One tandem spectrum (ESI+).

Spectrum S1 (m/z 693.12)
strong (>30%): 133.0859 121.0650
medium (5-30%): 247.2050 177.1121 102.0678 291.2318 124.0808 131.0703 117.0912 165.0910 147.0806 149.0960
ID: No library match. No confident formula. Low-mass fragments fit 149.0960 C10H13O+, 133.0859 C6H13O3+, 131.0703 C6H11O3+, 121.0650 C8H9O+, 117.0912 C6H13O2+. Possible markers: 133.0859 (polyethylene glycol unit). Retention time: 5.6 min.

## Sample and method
The study covers: Homo sapiens, Felis catus
Mass spectrometer: qExactive
Extract: 70% methanol swab extract
Method: C18 reversed phase, positive mode, QExactive, data-dependent MS/MS
Project: Fermentation Festival Samples GNPS
